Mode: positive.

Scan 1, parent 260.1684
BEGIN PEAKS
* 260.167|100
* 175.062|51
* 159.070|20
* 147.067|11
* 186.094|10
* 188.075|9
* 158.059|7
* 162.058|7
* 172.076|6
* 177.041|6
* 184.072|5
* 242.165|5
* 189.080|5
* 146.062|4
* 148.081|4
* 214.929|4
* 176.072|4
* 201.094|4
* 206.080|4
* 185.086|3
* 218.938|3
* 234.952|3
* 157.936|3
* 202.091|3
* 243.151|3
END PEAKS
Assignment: Probably not a sample metabolite as such: calcium adduct ion, CaC15H26N+. RT = 187 s

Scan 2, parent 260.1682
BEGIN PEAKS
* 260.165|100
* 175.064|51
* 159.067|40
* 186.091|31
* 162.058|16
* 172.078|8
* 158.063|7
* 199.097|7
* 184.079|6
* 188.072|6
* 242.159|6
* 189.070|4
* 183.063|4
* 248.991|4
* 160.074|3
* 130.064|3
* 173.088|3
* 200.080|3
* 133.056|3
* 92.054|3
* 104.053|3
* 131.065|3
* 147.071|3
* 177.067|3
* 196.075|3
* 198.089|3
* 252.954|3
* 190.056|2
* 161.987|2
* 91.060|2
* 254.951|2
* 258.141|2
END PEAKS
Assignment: Probably not a sample metabolite as such: calcium adduct ion, CaC15H26N+. RT = 193 s

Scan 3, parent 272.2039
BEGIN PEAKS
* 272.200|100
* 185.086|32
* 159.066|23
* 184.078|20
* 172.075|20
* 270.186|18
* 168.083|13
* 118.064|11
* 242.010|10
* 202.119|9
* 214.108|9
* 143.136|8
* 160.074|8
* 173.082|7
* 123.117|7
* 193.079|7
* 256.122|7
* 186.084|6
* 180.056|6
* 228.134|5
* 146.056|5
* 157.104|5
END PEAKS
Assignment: Best ion formula, uncertain: C18H26NO+. This scan alone may not settle the call. RT = 196 s

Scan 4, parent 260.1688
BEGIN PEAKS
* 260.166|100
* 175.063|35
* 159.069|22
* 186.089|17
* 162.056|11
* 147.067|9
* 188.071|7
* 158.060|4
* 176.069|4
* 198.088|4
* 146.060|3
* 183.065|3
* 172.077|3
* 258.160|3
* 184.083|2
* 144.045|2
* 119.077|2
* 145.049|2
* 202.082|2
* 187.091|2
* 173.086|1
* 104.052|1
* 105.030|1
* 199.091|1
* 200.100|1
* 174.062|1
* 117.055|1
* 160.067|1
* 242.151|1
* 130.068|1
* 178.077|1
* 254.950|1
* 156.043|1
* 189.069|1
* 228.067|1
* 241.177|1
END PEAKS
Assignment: Probably not a sample metabolite as such: calcium adduct ion, CaC15H26N+. RT = 214 s

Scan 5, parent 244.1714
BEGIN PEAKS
* 159.068|100
* 244.171|95 C16H22NO+ (precursor)
* 172.078|28 C11H10NO+ loss of C5H12
* 184.073|17
* 242.152|17
* 160.071|16
* 212.107|13
* 145.054|12
* 198.088|10
* 213.120|9
* 142.063|9
* 153.071|9
* 186.054|9
* 238.040|9
* 173.079|9
* 155.073|9
* 146.064|8
* 117.062|8
* 141.069|8 C11H9+ loss of C5H13NO
* 156.083|8
* 200.103|8
* 163.047|8
* 175.066|7
* 129.101|7
* 149.014|7
* 188.072|6
* 185.077|6
* 144.041|4
END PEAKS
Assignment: C16H22NO+; most likely C16H21NO as [M+H]+. No structure assigned. RT = 214 s

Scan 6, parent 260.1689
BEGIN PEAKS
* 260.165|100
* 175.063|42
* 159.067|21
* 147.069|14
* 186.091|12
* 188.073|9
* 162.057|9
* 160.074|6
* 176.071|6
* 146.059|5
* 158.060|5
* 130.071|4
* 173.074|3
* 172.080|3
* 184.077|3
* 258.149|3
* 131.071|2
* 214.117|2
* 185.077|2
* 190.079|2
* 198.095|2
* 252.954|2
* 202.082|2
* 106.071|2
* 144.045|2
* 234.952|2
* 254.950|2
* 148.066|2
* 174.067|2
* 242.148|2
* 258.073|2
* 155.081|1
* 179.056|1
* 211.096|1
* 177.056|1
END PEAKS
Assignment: Probably not a sample metabolite as such: calcium adduct ion, CaC15H26N+. RT = 206 s

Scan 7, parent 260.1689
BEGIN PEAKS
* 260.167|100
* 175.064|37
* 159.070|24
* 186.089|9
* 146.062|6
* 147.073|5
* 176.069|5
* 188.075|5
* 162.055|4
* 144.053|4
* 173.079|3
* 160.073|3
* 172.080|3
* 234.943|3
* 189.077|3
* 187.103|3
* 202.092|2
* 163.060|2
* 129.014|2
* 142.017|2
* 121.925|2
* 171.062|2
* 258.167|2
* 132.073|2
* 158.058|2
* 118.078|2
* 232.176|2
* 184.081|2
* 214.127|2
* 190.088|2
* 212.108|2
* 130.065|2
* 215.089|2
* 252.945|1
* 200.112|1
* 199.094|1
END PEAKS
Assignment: Probably not a sample metabolite as such: calcium adduct ion, CaC15H26N+. RT = 197 s

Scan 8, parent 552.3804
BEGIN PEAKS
* 229.156|100
* 211.145|47 C11H19N2O2+
* 183.150|25 C10H19N2O+
* 230.157|10
* 324.233|8
* 421.285|6
* 244.127|6
* 439.173|4
* 184.153|4
* 345.070|3
* 255.164|3
* 281.104|3
* 415.173|3
* 70.069|3
* 306.228|3
* 254.096|3
* 366.212|3
* 439.281|3
* 498.661|3
* 212.140|3
* 303.128|3
* 417.188|3
* 86.093|3
* 354.152|3
* 176.067|2
* 348.144|2
* 337.230|2
* 363.157|2
* 292.154|2
* 316.036|2
* 111.052|2
* 331.170|2
* 342.242|2
* 294.177|2
* 325.212|2
* 549.350|2
END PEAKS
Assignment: C28H50N5O6+; most likely C28H49N5O6 as [M+H]+. No structure assigned. RT = 179 s.
Possible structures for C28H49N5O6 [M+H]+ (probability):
  15% CC(C)CC(N)C(=O)N1CCCC1C(=O)NC(CC(C)C)C(=O)N1CCCC1C(=O)NC(CC(C)C)C(=O)O
  3% CCC(C)C(N)C(=O)N1CCCC1C(=O)NC(C(=O)N1CCCC1C(=O)NC(C(=O)O)C(C)CC)C(C)CC (in silico)
  82% none of these

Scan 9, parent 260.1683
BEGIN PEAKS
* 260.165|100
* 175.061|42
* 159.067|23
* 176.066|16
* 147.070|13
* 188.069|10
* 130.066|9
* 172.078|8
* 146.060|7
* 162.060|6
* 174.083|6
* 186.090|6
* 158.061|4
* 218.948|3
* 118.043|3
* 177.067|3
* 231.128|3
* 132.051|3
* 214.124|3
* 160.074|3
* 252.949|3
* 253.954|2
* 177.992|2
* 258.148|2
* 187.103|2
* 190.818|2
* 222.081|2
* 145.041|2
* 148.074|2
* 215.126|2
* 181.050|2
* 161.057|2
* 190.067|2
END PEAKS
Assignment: Probably not a sample metabolite as such: calcium adduct ion, CaC15H26N+. This scan alone may not settle the call. RT = 195 s

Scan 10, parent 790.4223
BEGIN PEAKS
* 383.230|100
* 229.154|74 C11H21N2O3+
* 384.236|35
* 790.415|28 C41H56N7O9+ (precursor)
* 261.121|21
* 286.176|19
* 155.082|17 C7H11N2O2+
* 233.134|15
* 530.299|13
* 230.160|12
* 408.192|11
* 627.352|10
* 337.220|9
* 245.129|8 C14H17N2O2+
* 385.237|8
* 252.125|7
* 399.199|6
* 505.247|6
* 270.147|6
* 562.262|5
* 217.131|5 C8H17N4O3+
* 136.075|5 C8H10NO+
* 531.299|5
* 560.310|5
* 391.178|5
* 534.282|5
* 156.091|4
* 566.467|4
* 390.170|4
* 409.193|4
* 377.768|4
* 240.169|4
* 393.223|4
* 365.230|4
* 492.545|4
* 411.156|3
END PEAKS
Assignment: [M+H]+ of C41H55N7O9; probably CCC(C)C(NC(=O)C1CCCN1C(=O)CNC(=O)C1CCCN1C(=O)C(Cc1ccccc1)NC(=O)C1CCCN1C(=O)C(N)Cc1ccc(O)cc1)C(=O)O or a near isomer. RT = 179 s.
Possible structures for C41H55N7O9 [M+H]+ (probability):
  70% CCC(C)C(NC(=O)C1CCCN1C(=O)CNC(=O)C1CCCN1C(=O)C(Cc1ccccc1)NC(=O)C1CCCN1C(=O)C(N)Cc1ccc(O)cc1)C(=O)O
  30% none of these

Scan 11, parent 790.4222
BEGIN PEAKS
* 383.231|100
* 229.157|73
* 261.125|25
* 790.418|22 C41H56N7O9+ (precursor)
* 530.301|15
* 384.233|15
* 155.082|11 C7H11N2O2+
* 286.185|11
* 217.133|11 C13H17N2O+
* 246.122|11
* 627.351|9
* 230.158|7
* 233.124|7 C8H17N4O4+
* 287.171|7 C12H23N4O4+
* 120.085|7
* 408.193|6
* 302.148|6
* 136.075|6 C8H10NO+
* 365.221|6
* 318.158|5
* 562.270|5
* 245.128|5 C14H17N2O2+
* 399.203|4
* 70.067|4 C4H8N+
* 505.243|4
* 531.286|3
* 337.218|3
* 126.048|3
* 319.148|3
* 240.161|3
* 128.110|3
* 267.101|3
* 234.123|3
* 341.209|3
* 484.289|3
* 137.081|3
END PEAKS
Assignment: C41H56N7O9+; most likely C41H55N7O9 as [M+H]+. No structure assigned. This scan alone may not settle the call. RT = 181 s.
Possible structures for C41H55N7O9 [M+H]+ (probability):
  44% CCC(C)C(NC(=O)C1CCCN1C(=O)CNC(=O)C1CCCN1C(=O)C(Cc1ccccc1)NC(=O)C1CCCN1C(=O)C(N)Cc1ccc(O)cc1)C(=O)O
  56% none of these

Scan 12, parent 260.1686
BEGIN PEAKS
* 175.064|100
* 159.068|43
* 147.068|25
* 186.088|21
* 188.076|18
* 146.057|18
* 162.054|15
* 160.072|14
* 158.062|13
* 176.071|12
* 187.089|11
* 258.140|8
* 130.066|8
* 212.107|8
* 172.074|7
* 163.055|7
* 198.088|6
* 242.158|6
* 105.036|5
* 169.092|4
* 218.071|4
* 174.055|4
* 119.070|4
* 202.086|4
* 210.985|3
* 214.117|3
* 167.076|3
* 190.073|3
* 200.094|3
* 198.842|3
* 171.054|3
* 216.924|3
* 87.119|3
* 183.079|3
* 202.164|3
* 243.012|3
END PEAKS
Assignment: Probably not a sample metabolite as such: calcium adduct ion, CaC15H26N+. RT = 203 s

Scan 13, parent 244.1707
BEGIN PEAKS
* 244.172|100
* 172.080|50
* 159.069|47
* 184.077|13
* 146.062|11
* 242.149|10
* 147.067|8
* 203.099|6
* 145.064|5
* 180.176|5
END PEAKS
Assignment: Likely HHQ, CCCCCCCc1cc(=O)c2ccccc2[nH]1 (C16H21NO, [M+H]+). RT = 212 s

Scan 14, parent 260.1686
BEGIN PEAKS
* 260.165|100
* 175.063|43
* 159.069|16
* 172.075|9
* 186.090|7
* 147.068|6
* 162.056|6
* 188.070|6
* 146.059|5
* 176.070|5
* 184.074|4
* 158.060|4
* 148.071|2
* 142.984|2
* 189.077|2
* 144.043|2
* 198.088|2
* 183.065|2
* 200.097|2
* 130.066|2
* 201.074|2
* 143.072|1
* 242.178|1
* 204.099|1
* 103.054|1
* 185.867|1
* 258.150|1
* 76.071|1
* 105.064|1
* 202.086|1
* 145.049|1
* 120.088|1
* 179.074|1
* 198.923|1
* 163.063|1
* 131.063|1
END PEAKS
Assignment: Probably not a sample metabolite as such: calcium adduct ion, CaC15H26N+. RT = 208 s

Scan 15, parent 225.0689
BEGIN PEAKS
* 179.060|100 C12H7N2+ loss of CH2O2
* 180.065|47
* 207.064|21
* 225.069|19
* 197.067|16
* 178.029|12
* 120.046|11
* 210.098|10
* 152.048|9 C11H6N+ loss of C2H3NO2
* 153.040|9
* 171.054|8 C10H7N2O+ loss of C3H2O
* 208.075|8
* 181.076|7 C12H9N2+ loss of CO2
* 137.004|7
* 92.054|7
* 184.073|7
* 116.973|6
* 130.037|6
END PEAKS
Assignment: Likely phenazine-1-carboxylic acid, O=C(O)c1cccc2nc3ccccc3nc12 (C13H8N2O2, [M+H]+). This scan alone may not settle the call. RT = 193 s.
Possible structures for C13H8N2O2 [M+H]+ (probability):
  81% phenazine-1-carboxylic acid, O=C(O)c1cccc2nc3ccccc3nc12
  19% none of these

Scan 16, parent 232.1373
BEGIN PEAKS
* 159.066|100
* 162.057|53 C9H8NO2+ loss of C5H10
* 130.064|29 C9H8N+ loss of C5H10O2
* 186.095|20
* 172.078|15
* 158.056|14
* 175.065|13
* 200.951|9
* 230.160|9
* 147.067|8
* 176.071|7 C10H10NO2+ loss of C4H8
* 146.060|6 C9H8NO+ loss of C5H10O
* 160.073|6
* 116.057|6
* 187.098|5
END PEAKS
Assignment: C14H18NO2+; most likely C14H17NO2 as [M+H]+. No structure assigned. Likely class: Quinolines and derivatives. RT = 204 s

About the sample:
Source: Pseudomonas aeruginosa
Mass spectrometer: microTOF LC
Sample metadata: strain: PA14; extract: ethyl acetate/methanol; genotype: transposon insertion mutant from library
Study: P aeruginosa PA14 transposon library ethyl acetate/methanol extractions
